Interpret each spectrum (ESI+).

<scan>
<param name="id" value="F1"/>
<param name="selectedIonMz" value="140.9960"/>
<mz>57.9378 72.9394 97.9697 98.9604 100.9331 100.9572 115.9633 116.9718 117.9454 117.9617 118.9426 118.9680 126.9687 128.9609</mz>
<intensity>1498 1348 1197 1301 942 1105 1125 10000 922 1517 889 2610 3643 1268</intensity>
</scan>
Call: Likely inorganic or metal-containing ion. Eluted at 14.4 min.

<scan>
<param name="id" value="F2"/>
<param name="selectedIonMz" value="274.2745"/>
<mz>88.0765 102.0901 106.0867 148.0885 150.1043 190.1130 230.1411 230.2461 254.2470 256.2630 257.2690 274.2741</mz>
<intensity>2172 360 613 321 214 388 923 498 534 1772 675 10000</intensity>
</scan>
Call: Likely formula C16H35NO2 ([M+H]+, ion C16H36NO2+). Likely class: Fatty Acyls. Eluted at 14.3 min.
Fragment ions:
274.2741 = C16H36NO2+ precursor
256.2630 = C16H34NO+ (H2O lost)
106.0867 = C4H12NO2+
88.0765 = C4H10NO+
Structure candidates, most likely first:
Lauryldiethanolamine, CCCCCCCCCCCCN(CCO)CCO as [M+H]+: 0.30
Palmitic acid, CCCCCCCCCCCCCCCC(=O)O as [M+NH4]+: 0.04
not listed: 0.66

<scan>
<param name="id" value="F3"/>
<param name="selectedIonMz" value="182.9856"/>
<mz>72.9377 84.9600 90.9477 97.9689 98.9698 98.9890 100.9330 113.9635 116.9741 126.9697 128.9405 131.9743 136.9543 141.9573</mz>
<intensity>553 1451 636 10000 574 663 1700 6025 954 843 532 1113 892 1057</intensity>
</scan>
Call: Likely inorganic or metal-containing ion. Eluted at 15.5 min.

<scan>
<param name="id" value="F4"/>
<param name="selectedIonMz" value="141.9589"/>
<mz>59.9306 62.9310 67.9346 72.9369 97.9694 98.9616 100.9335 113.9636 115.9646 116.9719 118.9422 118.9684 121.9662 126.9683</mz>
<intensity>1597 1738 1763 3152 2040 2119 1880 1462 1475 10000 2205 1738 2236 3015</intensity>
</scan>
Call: Likely inorganic or metal-containing ion. Eluted at 14.4 min.

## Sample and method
MS platform: maXis
Study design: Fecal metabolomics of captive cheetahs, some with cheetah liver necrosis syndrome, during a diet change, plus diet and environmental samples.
Run type: blank
Title: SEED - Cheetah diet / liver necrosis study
